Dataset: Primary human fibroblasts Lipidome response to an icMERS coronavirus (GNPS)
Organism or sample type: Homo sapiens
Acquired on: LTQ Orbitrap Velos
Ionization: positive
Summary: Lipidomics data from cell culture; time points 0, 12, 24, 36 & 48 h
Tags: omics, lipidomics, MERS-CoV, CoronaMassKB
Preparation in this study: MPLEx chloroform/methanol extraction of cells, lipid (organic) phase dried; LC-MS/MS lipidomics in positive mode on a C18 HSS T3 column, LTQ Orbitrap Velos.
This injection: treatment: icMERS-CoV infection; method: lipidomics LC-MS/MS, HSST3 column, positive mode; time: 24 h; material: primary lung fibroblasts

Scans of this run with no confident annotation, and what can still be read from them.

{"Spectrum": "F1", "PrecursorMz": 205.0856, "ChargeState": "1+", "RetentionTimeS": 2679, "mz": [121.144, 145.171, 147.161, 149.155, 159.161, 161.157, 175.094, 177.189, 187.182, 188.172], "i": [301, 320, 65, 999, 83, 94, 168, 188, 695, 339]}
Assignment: Ion formula C12H13O3+; adduct and structure open. This scan alone may not settle the call. Some main peaks are unassigned, so the spectrum may be mixed.

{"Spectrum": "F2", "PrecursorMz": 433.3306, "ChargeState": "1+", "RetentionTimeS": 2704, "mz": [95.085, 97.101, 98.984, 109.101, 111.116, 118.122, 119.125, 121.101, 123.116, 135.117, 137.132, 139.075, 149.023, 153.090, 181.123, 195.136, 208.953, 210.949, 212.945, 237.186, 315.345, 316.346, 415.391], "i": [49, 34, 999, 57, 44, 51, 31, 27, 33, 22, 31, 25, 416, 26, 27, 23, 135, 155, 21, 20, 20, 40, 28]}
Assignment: Best ion formula, uncertain: C27H45O4+. Some main peaks are unassigned, so the spectrum may be mixed.

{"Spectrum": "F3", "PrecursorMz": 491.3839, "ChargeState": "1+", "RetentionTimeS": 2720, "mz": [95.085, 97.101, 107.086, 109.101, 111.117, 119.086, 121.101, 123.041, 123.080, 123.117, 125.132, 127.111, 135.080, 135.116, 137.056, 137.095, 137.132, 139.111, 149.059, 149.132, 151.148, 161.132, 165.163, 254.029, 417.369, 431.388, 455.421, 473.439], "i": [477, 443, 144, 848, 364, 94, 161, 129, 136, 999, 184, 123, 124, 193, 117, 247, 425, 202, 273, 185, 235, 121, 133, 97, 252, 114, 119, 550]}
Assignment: Small ions: 151.148 C11H19+, 137.132 C10H17+, 135.116 C10H15+, 123.117 C9H15+, 111.117 C8H15+, 109.101 C8H13+, 97.101 C7H13+, 95.085 C7H11+.

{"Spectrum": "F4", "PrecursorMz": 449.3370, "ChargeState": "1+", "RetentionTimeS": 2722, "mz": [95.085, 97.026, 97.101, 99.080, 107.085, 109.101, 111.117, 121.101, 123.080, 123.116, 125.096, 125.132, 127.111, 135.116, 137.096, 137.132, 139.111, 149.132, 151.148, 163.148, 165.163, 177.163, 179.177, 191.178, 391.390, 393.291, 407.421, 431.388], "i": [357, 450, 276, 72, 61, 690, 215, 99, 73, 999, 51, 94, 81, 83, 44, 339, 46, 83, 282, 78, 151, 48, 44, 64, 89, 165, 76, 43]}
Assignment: Small ions: 151.148 C11H19+, 137.132 C10H17+, 123.116 C9H15+, 121.101 C9H13+, 111.117 C8H15+, 109.101 C8H13+, 97.101 C7H13+, 95.085 C7H11+.

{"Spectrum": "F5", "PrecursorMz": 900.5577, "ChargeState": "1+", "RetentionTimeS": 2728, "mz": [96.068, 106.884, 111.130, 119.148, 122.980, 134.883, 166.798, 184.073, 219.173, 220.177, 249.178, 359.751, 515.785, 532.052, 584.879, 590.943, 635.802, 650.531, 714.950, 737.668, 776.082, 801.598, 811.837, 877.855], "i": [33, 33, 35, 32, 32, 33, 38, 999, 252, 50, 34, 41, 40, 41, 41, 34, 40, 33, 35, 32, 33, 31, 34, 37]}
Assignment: Best ion formula, uncertain: C47H83NO13P+. This ion alone may not settle the call.

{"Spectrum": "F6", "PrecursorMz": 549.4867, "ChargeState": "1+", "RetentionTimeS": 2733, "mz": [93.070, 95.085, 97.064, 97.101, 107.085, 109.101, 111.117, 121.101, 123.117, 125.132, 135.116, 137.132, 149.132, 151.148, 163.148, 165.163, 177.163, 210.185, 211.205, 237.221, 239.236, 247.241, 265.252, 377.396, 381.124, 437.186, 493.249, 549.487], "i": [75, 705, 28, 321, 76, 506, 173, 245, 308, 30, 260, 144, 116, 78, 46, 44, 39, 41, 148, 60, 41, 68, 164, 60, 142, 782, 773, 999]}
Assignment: Best ion formula, uncertain: C35H65O4+.

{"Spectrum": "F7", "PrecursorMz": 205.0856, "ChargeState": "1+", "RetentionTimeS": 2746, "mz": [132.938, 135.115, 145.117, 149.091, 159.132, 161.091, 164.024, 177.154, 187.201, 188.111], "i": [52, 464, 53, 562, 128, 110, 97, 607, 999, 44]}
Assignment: Best ion formula, uncertain: C12H13O3+. This scan alone may not settle the call. Some main peaks are unassigned, so the spectrum may be mixed.

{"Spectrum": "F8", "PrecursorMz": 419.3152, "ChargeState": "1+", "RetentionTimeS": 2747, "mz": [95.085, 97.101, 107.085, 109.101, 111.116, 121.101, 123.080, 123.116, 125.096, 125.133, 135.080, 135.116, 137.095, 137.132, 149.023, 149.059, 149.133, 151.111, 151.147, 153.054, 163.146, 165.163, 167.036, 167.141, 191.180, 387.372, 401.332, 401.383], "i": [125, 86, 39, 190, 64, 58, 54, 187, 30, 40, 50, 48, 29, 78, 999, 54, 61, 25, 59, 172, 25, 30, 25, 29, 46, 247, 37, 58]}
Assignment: Best ion formula, uncertain: C26H43O4+.

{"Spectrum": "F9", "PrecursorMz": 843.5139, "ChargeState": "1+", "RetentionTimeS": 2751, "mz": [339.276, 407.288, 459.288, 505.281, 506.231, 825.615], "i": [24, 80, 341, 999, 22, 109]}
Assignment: Best ion formula, uncertain: C46H77NaO10P+.

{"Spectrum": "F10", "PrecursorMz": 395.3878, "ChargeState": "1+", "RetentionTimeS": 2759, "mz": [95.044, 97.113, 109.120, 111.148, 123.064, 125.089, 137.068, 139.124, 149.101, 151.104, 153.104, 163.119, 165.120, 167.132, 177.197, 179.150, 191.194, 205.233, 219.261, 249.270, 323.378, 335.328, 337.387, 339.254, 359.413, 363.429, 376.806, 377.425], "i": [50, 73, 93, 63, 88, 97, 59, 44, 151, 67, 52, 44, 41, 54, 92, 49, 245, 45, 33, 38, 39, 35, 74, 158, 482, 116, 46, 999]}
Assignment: Ion formula C26H51O2+; adduct and structure open. This scan alone may not settle the call. Some main peaks are unassigned, so the spectrum may be mixed.

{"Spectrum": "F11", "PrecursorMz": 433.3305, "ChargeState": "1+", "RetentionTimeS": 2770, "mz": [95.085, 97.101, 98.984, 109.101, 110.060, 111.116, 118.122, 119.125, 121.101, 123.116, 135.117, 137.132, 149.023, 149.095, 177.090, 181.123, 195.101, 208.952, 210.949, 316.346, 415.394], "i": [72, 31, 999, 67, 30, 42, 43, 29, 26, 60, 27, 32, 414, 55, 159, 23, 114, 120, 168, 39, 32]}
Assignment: Best ion formula, uncertain: C27H45O4+. Some main peaks are unassigned, so the spectrum may be mixed.

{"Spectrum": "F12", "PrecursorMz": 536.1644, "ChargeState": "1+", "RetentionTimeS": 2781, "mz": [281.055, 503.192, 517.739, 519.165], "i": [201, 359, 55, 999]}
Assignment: Likely siloxane background ion. This scan alone may not settle the call.

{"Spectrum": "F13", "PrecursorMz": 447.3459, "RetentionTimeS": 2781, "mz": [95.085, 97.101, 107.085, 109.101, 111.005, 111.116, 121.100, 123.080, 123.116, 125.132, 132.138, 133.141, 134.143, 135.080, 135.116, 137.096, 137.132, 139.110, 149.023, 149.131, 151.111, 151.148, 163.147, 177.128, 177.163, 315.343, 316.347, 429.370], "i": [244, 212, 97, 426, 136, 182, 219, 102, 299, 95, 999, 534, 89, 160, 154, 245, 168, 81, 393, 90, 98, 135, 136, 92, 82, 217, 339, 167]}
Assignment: Best ion formula, uncertain: C28H47O4+. This scan alone may not settle the call.
Possible structures for C28H46O4 [M+H]+ (probability): 0.10 [3-(2-methylpropyl)-2-nonanoyloxyphenyl] nonanoate, CCCCCCCCC(=O)Oc1cccc(CC(C)C)c1OC(=O)CCCCCCCC; 0.03 [4-(2-methylpropyl)-2-nonanoyloxyphenyl] nonanoate, CCCCCCCCC(=O)Oc1ccc(CC(C)C)cc1OC(=O)CCCCCCCC; 0.03 (4-butyl-2-nonanoyloxyphenyl) nonanoate, CCCCCCCCC(=O)Oc1ccc(CCCC)cc1OC(=O)CCCCCCCC; 0.84 none of these

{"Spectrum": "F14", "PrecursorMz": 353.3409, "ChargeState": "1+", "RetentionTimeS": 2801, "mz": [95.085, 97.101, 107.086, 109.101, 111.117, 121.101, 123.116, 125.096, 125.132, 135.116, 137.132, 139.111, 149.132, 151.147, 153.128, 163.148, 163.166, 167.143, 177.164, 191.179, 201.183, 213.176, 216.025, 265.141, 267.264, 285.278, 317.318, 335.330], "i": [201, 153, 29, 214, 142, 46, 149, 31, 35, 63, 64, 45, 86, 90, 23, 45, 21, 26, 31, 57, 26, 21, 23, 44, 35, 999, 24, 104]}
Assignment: Losses from the precursor: H2O to 335.330, C5H8 to 285.278. C23H45O2+; most likely C23H44O2 as [M+H]+. No structure assigned.

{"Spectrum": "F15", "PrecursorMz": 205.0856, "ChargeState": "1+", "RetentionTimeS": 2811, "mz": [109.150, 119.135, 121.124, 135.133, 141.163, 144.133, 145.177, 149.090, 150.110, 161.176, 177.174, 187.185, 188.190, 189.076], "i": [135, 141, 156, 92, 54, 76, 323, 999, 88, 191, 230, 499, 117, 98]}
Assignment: Best ion formula, uncertain: C12H13O3+. This scan alone may not settle the call. Some main peaks are unassigned, so the spectrum may be mixed.

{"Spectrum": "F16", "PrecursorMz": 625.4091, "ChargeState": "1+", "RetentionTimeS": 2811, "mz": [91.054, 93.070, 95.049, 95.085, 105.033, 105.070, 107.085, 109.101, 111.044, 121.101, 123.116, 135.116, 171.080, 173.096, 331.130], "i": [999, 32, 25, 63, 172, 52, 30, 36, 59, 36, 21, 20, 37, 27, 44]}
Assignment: Best ion formula, uncertain: C38H57O7+. This ion alone may not settle the call.

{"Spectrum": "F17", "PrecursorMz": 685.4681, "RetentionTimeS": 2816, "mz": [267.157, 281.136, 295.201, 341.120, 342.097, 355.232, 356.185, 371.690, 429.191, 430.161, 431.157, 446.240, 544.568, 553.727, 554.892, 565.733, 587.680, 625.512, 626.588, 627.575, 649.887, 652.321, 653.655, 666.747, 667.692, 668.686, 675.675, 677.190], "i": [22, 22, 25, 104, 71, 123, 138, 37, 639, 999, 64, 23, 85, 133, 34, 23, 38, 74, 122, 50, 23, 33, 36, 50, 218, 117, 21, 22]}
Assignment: Likely siloxane background ion. This scan alone may not settle the call.

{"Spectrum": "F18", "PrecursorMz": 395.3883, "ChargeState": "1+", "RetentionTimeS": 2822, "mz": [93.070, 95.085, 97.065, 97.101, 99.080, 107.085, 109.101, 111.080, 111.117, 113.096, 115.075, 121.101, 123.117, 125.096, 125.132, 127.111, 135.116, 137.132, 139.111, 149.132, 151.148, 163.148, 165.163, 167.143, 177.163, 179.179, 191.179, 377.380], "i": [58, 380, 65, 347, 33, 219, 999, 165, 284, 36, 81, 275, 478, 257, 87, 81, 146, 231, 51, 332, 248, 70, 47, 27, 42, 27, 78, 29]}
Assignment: C26H51O2+; most likely C26H50O2 as [M+H]+. No structure assigned.

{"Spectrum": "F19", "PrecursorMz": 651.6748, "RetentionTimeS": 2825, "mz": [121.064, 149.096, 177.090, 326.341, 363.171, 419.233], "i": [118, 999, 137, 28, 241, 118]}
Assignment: Best ion formula, uncertain: C42H87N2O2+.
